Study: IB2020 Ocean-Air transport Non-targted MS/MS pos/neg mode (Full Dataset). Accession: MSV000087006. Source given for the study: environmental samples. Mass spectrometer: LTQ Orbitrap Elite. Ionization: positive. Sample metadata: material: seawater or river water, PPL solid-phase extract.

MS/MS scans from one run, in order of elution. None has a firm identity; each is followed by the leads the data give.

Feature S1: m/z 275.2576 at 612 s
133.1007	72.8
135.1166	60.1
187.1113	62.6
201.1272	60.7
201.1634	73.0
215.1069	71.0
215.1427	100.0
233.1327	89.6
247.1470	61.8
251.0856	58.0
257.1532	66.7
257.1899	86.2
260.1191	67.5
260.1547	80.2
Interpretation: Ion formula C16H35O3+; adduct and structure open. A better scan would help confirm this.

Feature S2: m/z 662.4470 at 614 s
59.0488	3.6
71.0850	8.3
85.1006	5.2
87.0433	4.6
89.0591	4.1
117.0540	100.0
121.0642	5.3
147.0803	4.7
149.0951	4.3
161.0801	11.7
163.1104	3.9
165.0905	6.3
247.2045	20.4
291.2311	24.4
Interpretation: [M+NH4]+ of C34H60O11; a weak lead is CCCCCCCCCc1ccc(OCCOCCOCCOCCOCCOCCOCCOCCOCC(=O)OC)cc1 or something close to it. Estimated probability 0.53.
Chance of each structure for C34H60O11 [M+NH4]+: CCCCCCCCCc1ccc(OCCOCCOCCOCCOCCOCCOCCOCCOCC(=O)OC)cc1 0.40; CCCCCCCCCc1ccc(OCCOCCOCCOCCOCCOCCOCCOCCOCCC(=O)O)cc1 0.05; CCC(C)(C)CC(C)(C)c1ccc(OCCOCCOCCOCCOCCOCCOCCOCCOCC(=O)OC)cc1 (in silico) 0.03; other 0.52
Annotated peaks: 291.2311 C19H31O2+; 247.2045 C17H27O+; 165.0905 C10H13O2+; 161.0801 C7H13O4+; 149.0951 C10H13O+; 147.0803 C10H11O+; 121.0642 C8H9O+; 117.0540 C5H9O3+; 89.0591 C4H9O2+; 87.0433 C4H7O2+; 85.1006 C6H13+; 71.0850 C5H11+

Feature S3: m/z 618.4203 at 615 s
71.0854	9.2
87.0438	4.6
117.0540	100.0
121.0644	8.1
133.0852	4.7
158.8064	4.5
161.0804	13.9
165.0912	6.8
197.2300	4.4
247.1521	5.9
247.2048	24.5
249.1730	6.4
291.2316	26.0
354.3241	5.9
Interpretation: [M+NH4]+ of C32H56O10; a weak lead is CCCCCCCCCc1ccc(OCCOCCOCCOCCOCCOCCOCCOCC(=O)OC)cc1 or something close to it. Likely class: Phenol ethers. Estimated probability 0.52.
Chance of each structure for C32H56O10 [M+NH4]+: CCCCCCCCCc1ccc(OCCOCCOCCOCCOCCOCCOCCOCC(=O)OC)cc1 0.35; CCCCCCCCCc1ccc(OCCOCCOCCOCCOCCOCCOCCOCCC(=O)O)cc1 0.07; other 0.58
Annotated peaks: 247.2048 C17H27O+; 247.1521 C12H23O5+; 161.0804 C7H13O4+; 133.0852 C6H13O3+; 121.0644 C8H9O+; 117.0540 C5H9O3+; 87.0438 C4H7O2+; 71.0854 C5H11+

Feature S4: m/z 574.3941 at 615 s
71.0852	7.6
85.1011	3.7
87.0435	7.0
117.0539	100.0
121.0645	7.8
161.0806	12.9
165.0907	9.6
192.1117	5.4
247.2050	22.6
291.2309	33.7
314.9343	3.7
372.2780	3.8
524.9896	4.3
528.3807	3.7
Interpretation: [M+NH4]+ of C30H52O9; a weak lead is CCCCCCCCCc1ccc(OCCOCCOCCOCCOCCOCCOCC(=O)OC)cc1 or something close to it. Likely class: Phenol ethers. Estimated probability 0.52.
Chance of each structure for C30H52O9 [M+NH4]+: CCCCCCCCCc1ccc(OCCOCCOCCOCCOCCOCCOCC(=O)OC)cc1 0.41; CCCCCCCCCc1ccc(OCCOCCOCCOCCOCCOCCOCCC(=O)O)cc1 0.19; other 0.40
Annotated peaks: 291.2309 C19H31O2+; 247.2050 C17H27O+; 165.0907 C10H13O2+; 161.0806 C7H13O4+; 121.0645 C8H9O+; 117.0539 C5H9O3+; 87.0435 C4H7O2+; 71.0852 C5H11+

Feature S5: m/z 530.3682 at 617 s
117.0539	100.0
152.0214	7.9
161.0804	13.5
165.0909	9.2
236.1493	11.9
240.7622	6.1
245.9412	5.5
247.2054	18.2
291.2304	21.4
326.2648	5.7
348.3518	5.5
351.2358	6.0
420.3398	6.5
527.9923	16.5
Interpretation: Best ion formula, uncertain: C28H52NO8+. Estimated probability 0.84.
Annotated peaks: 351.2358 C17H35O7+; 291.2304 C19H31O2+; 247.2054 C17H27O+; 165.0909 C10H13O2+; 161.0804 C7H13O4+; 117.0539 C5H9O3+

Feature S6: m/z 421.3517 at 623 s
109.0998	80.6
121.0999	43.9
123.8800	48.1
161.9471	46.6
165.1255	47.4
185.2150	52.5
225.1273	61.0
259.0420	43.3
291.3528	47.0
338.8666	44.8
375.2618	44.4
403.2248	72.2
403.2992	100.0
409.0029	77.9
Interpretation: Best ion formula, uncertain: C23H49O6+. A better scan would help confirm this.

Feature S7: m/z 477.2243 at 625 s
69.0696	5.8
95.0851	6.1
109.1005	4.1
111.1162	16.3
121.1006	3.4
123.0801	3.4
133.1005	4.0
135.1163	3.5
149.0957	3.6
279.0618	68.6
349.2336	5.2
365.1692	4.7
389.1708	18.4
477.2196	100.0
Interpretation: Likely formula C27H34O6 ([M+Na]+, ion C27H34NaO6+). A better scan would help confirm this. Estimated probability 0.81.
Chance of each structure for C27H34O6 [M+Na]+: CC(C)C(=O)OCC(C)(C)C(OC(=O)c1ccccc1C(=O)OCc1ccccc1)C(C)C 0.40; CCCC(=O)OCC(C)(C)C(OC(=O)c1ccccc1C(=O)OCc1ccccc1)C(C)C 0.05; CC(C)C(=O)OC(C)(C)CC(C)(C)COC(=O)c1ccccc1C(=O)OCc1ccccc1 0.04; CCC(OC(=O)c1ccccc1C(=O)OCc1ccccc1)C(C)C(C)(C)OC(=O)C(C)C 0.03; other 0.48
Annotated peaks: 477.2196 C27H34NaO6+ (precursor); 389.1708 C23H26NaO4+ (C4H8O2 lost); 279.0618 C15H12NaO4+; 149.0957 C10H13O+; 135.1163 C10H15+; 133.1005 C10H13+; 123.0801 C8H11O+; 121.1006 C9H13+; 111.1162 C8H15+; 109.1005 C8H13+; 95.0851 C7H11+; 69.0696 C5H9+

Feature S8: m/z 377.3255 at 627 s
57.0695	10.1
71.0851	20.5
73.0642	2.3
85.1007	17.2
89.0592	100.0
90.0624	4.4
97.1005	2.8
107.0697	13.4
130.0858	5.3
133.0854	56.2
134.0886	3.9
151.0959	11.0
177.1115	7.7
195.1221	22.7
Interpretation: [M+H]+ of C21H44O5; a weak lead is 2-[2-[2-(2-tridecoxyethoxy)ethoxy]ethoxy]ethanol, CCCCCCCCCCCCCOCCOCCOCCOCCO or something close to it. Likely class: Organooxygen compounds. Estimated probability 0.58.
Chance of each structure for C21H44O5 [M+H]+: 2-[2-[2-(2-tridecoxyethoxy)ethoxy]ethoxy]ethanol, CCCCCCCCCCCCCOCCOCCOCCOCCO 0.58; other 0.42
Annotated peaks: 195.1221 C8H19O5+; 151.0959 C6H15O4+; 107.0697 C4H11O3+; 85.1007 C6H13+; 71.0851 C5H11+; 57.0695 C4H9+

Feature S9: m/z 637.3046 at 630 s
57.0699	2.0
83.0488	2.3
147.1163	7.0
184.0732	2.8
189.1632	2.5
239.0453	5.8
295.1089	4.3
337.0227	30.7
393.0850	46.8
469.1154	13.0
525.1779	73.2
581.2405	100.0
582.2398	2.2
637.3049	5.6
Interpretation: Best ion formula, uncertain: C33H51O8P2+. Estimated probability 0.58.
Chance of each structure for C33H50O8P2 [M+H]+: CC(C)(C)c1ccc(OP2(=O)OCC3(CO2)COP(=O)(Oc2ccc(C(C)(C)C)cc2C(C)(C)C)OC3)c(C(C)(C)C)c1 0.47; other 0.53
Annotated peaks: 637.3049 C33H51O8P2+ (precursor); 581.2405 C29H43O8P2+ (C4H8 lost); 525.1779 C25H35O8P2+; 469.1154 C21H27O8P2+; 393.0850 C15H23O8P2+; 337.0227 C11H15O8P2+; 295.1089 C15H20O4P+; 239.0453 C11H12O4P+; 147.1163 C11H15+

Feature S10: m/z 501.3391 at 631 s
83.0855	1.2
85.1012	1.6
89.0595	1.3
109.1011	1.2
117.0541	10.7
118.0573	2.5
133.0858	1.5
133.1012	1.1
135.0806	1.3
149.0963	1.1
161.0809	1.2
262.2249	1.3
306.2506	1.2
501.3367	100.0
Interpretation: Low-mass fragments fit 133.0858 C6H13O3+, 117.0541 C5H9O3+, 109.1011 C8H13+, 89.0595 C4H9O2+, 85.1012 C6H13+, 83.0855 C6H11+. No formula scored well. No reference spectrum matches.

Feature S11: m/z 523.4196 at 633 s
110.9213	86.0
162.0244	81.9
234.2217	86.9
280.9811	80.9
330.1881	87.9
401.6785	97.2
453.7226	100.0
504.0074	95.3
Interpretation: Best ion formula, uncertain: C28H59O8+. A better scan would help confirm this.

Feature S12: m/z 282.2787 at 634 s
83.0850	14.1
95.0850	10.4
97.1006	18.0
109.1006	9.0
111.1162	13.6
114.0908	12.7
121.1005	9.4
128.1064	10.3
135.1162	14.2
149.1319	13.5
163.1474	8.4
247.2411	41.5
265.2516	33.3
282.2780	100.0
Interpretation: Tentatively the lipid FA 18:1 amide (C18H35NO, [M+H]+). Estimated probability 0.53.
Annotated peaks: 282.2780 C18H36NO+ (precursor); 265.2516 C18H33O+ (NH3 lost); 247.2411 C18H31+ (H2O + NH3 lost); 149.1319 C11H17+; 135.1162 C10H15+; 128.1064 C7H14NO+; 121.1005 C9H13+; 114.0908 C6H12NO+; 111.1162 C8H15+; 109.1006 C8H13+; 97.1006 C7H13+; 95.0850 C7H11+; 83.0850 C6H11+

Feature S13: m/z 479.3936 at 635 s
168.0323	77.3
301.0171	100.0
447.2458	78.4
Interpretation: Ion formula C26H55O7+; adduct and structure open. A better scan would help confirm this.

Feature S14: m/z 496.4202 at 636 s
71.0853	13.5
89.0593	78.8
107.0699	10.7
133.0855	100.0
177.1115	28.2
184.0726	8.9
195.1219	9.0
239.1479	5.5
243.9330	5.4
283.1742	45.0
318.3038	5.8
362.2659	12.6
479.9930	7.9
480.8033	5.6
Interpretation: Likely formula C26H54O7 ([M+NH4]+, ion C26H58NO7+). Estimated probability 0.87.
Chance of each structure for C26H54O7 [M+NH4]+: 3,6,9,12,15,18-Hexaoxadotriacontan-1-ol, CCCCCCCCCCCCCCOCCOCCOCCOCCOCCOCCO 0.30; CCCCCCCCCCCCC(C)OCCOCCOCCOCCOCCOCCO (in silico) 0.07; other 0.63
Annotated peaks: 283.1742 C12H27O7+; 239.1479 C10H23O6+; 195.1219 C8H19O5+; 107.0699 C4H11O3+; 71.0853 C5H11+

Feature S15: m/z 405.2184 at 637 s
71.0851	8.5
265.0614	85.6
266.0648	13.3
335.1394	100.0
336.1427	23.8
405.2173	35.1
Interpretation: Likely formula C23H33O4P ([M+H]+, ion C23H34O4P+). Likely class: Organic phosphoric acids and derivatives. Estimated probability 0.87.
Chance of each structure for C23H33O4P [M+H]+: CCC(C)(C)c1ccc(OP(=O)(OC)Oc2ccc(C(C)(C)CC)cc2)cc1 (in silico) 0.17; other 0.83
Annotated peaks: 405.2173 C23H34O4P+ (precursor); 335.1394 C18H24O4P+ (C5H10 lost); 265.0614 C13H14O4P+; 71.0851 C5H11+
